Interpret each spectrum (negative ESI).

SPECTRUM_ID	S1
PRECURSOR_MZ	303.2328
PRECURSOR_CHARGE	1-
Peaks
59.0128 <2>
96.9590 <3>
205.1957 <2> [C15H25-]
259.2436 <9> [C19H31-]
303.2336 <100> [C20H31O2- (precursor)]
Assignment: A weak lead: FA 20:4, C20H32O2, [M-H]-. (p = 0.64). tR 2.8 min.

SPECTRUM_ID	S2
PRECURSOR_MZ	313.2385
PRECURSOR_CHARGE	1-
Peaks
96.9592 <1>
129.0913 <1>
130.0862 <1>
171.1019 <1>
183.1386 <1> [C11H19O2-]
185.1182 <1> [C10H17O3-]
201.1130 <5> [C10H17O4-]
241.1811 <1> [C14H25O3-]
277.2176 <1> [C18H29O2-]
295.2285 <3> [C18H31O3-]
313.2390 <100> [C18H33O4- (precursor)]
Assignment: Likely formula C18H34O4 ([M-H]-, ion C18H33O4-). Likely class: Fatty Acyls. (p = 0.98). tR 3.0 min.

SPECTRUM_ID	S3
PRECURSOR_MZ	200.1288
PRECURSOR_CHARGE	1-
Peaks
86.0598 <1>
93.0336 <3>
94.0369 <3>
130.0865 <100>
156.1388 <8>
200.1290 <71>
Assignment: Tentative composition C10H18NO3-. This spectrum alone may not be enough to confirm it. tR 3.4 min.

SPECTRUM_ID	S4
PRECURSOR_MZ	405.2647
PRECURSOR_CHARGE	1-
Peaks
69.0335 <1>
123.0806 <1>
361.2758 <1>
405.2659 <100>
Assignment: Ion formula C24H37O5-; adduct and structure open. tR 3.4 min.

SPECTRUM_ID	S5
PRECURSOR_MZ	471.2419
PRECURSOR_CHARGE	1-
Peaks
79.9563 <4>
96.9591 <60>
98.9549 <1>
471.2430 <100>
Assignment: Tentative composition C24H39O7S-. This scan alone may not settle the call. tR 3.5 min.

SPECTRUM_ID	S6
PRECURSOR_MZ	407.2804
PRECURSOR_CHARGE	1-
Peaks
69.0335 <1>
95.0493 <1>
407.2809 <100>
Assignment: Tentative composition C24H39O5-. tR 3.5 min.

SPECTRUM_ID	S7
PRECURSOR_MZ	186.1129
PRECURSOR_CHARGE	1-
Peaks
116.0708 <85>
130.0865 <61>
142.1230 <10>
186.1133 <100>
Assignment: Tentative composition C9H16NO3-. This spectrum alone may not be enough to confirm it. tR 3.6 min.

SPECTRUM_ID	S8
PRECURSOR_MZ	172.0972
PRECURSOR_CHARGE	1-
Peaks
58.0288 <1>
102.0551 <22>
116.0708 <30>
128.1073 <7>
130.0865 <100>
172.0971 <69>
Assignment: Ion formula C8H14NO3-; adduct and structure open. This scan alone may not settle the call. tR 3.7 min.

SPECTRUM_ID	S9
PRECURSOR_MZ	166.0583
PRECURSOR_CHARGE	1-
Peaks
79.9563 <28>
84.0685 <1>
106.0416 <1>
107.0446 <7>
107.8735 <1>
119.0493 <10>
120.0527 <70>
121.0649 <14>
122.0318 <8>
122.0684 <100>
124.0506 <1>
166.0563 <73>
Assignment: Neutral losses: CO2 to 122.0684, CH2O2 to 120.0527. tR 5.3 min.

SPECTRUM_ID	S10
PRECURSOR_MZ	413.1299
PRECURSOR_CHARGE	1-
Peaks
59.0128 <30>
65.0019 <2>
68.1015 <2>
73.0280 <8>
77.9523 <3>
80.9399 <2>
87.0079 <15>
91.0390 <4>
111.0073 <8>
112.9867 <8>
117.0179 <4>
187.0244 <23> [C7H7O6-]
205.0345 <4>
220.1948 <3>
229.0350 <20>
279.0727 <100> [C10H15O9- (*C(O)(CC(=O)OCC(O)CO)C(=O)OCC(O)CO)]
321.0835 <43> [C12H17O10-]
395.1182 <3>
Assignment: [M-H]- of C15H26O13, probably O=C(CC(O)(CC(=O)OCC(O)CO)C(=O)OCC(O)CO)OCC(O)CO. (p = 0.73). tR 6.5 min.
Structure candidates for C15H26O13 [M-H]-, most likely first: 0.73 O=C(CC(O)(CC(=O)OCC(O)CO)C(=O)OCC(O)CO)OCC(O)CO | 0.27 other

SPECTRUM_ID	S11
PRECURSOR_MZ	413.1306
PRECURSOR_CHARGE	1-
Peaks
59.0128 <32>
65.0022 <6>
71.0125 <3>
73.0284 <7>
87.0078 <15>
91.0391 <6>
111.0079 <8>
112.9871 <7>
117.0186 <5> [C4H5O4- (*C(=O)OCC(O)CO)]
136.9871 <3>
145.0136 <3>
187.0245 <20> [C7H7O6-]
205.0356 <4>
229.0356 <23>
279.0727 <100> [C10H15O9- (*C(O)(CC(=O)OCC(O)CO)C(=O)OCC(O)CO)]
321.0833 <38> [C12H17O10-]
395.1199 <4> [C15H23O12-]
413.1338 <5> [C15H25O13- (precursor)]
Assignment: [M-H]- of C15H26O13, probably O=C(CC(O)(CC(=O)OCC(O)CO)C(=O)OCC(O)CO)OCC(O)CO. (p = 0.73). tR 6.6 min.
Structure candidates for C15H26O13 [M-H]-, most likely first: 0.73 O=C(CC(O)(CC(=O)OCC(O)CO)C(=O)OCC(O)CO)OCC(O)CO | 0.27 other

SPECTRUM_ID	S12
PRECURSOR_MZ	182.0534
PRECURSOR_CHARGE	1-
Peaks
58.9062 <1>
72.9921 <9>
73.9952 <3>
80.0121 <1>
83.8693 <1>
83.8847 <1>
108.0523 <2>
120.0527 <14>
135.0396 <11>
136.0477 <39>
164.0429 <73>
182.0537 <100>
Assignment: Neutral losses: H2O to 164.0429, CH2O2 to 136.0477. tR 6.7 min.

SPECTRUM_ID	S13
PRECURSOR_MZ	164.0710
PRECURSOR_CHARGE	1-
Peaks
72.0081 <25>
91.0543 <1>
103.0545 <1>
120.0444 <1>
147.0445 <100> [C9H7O2-]
164.0712 <96> [C9H10NO2- (precursor)]
Assignment: [M-H]- of C9H11NO2, probably Phenylalanine, NC(Cc1ccccc1)C(=O)O. Likely class: Carboxylic acids and derivatives. This scan alone may not settle the call. (p = 0.86). tR 6.9 min.
Structure candidates for C9H11NO2 [M-H]-, most likely first: 0.86 Phenylalanine, NC(Cc1ccccc1)C(=O)O | 0.14 other

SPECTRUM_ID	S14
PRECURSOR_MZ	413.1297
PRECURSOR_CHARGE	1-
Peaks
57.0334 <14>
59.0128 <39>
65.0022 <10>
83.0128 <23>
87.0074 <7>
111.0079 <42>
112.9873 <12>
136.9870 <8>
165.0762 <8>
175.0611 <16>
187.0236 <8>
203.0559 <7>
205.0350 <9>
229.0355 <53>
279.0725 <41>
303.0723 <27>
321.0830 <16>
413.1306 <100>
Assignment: Ion formula C15H25O13-; adduct and structure open. tR 7.2 min.

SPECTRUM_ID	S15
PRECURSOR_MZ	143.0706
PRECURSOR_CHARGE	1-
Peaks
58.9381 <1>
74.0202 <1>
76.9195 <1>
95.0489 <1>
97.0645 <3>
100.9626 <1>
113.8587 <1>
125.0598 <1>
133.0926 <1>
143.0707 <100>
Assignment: Neutral losses: H2O to 125.0598, CH2O2 to 97.0645. tR 7.3 min.

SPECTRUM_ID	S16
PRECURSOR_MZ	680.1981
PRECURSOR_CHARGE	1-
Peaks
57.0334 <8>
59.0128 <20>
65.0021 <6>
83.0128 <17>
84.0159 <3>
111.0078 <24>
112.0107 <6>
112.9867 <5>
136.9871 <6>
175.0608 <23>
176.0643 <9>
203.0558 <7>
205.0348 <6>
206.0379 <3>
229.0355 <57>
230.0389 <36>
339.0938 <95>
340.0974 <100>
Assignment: No confident match or formula. tR 7.5 min.

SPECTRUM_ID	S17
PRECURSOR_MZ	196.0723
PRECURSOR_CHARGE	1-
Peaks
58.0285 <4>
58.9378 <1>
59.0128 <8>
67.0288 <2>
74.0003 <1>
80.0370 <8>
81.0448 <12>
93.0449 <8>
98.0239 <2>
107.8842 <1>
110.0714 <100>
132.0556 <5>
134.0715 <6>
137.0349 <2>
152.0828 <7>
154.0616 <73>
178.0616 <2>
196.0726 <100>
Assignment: Tentatively N-Acetylhistidine, CC(=O)NC(Cc1cnc[nH]1)C(=O)O (C8H11N3O3, [M-H]-). tR 7.8 min.

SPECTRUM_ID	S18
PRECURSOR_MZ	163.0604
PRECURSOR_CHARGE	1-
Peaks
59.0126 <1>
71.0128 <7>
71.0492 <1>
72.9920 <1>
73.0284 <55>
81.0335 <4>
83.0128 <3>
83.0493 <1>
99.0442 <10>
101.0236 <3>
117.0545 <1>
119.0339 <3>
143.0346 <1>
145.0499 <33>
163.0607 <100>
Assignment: Tentative composition C6H11O5-. This scan alone may not settle the call. tR 7.9 min.

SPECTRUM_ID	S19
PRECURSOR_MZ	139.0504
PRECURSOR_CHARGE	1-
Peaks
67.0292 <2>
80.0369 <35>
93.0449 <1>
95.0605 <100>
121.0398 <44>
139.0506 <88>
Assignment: Neutral losses: H2O to 121.0398, CO2 to 95.0605. tR 7.9 min.

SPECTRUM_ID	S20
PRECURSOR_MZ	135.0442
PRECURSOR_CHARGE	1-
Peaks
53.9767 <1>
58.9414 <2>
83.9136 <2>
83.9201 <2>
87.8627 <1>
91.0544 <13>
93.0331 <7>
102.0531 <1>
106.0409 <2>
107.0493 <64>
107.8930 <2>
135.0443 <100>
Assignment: Neutral losses: CO to 107.0493, C2H2O to 93.0331, CO2 to 91.0544. tR 8.1 min.

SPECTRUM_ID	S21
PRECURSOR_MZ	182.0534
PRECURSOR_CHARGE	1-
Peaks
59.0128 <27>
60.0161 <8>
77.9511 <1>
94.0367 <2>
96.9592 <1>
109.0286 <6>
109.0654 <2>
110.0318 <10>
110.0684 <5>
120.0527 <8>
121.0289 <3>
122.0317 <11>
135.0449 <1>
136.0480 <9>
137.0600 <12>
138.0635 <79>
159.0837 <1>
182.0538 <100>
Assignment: Neutral losses: CO2 to 138.0635, CH2O2 to 136.0480, C2H4O2 to 122.0317. tR 8.2 min.

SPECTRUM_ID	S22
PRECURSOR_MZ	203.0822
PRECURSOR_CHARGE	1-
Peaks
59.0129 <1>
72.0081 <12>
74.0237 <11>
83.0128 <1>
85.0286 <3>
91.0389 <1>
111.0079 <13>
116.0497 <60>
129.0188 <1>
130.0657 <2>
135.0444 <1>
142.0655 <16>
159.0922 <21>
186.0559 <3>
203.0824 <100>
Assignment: Tentative composition C11H11N2O2-. This spectrum alone may not be enough to confirm it. tR 8.2 min.

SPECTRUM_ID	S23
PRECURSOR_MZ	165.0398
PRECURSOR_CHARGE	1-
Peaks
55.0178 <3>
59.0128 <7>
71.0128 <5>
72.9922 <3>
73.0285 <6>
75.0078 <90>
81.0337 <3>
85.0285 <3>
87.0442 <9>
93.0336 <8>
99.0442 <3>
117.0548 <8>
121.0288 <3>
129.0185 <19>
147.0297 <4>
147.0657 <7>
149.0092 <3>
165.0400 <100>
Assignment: Ion formula C5H9O6-; adduct and structure open. This scan alone may not settle the call. tR 9.2 min.

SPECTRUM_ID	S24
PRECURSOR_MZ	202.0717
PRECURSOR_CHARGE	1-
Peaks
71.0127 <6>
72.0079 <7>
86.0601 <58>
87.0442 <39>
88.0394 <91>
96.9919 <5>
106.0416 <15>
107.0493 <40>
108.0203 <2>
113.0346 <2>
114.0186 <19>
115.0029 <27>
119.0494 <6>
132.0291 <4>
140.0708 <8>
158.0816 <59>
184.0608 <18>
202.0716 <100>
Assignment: Neutral losses: H2O to 184.0608, CO2 to 158.0816. tR 9.6 min.

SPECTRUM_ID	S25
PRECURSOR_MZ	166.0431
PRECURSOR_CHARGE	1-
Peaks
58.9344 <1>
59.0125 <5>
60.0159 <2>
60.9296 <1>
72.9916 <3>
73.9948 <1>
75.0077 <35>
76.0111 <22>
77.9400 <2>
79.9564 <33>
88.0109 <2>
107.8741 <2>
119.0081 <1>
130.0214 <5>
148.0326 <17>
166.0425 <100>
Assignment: Neutral losses: H2O to 148.0326, 2 H2O to 130.0214. tR 9.8 min.

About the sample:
Organism or sample type: Homo sapiens
Mass spectrometer: Thermo Q Exactive HF hybrid Orbitrap
This injection: clinical group: not peanut allergic (tolerant); time: infancy; material: feces; allergic infant: Tolerant infant; chromatography: HILIC; SeQuant ZIC-pHILIC (150 x 2.1 mm,5um)
Dataset: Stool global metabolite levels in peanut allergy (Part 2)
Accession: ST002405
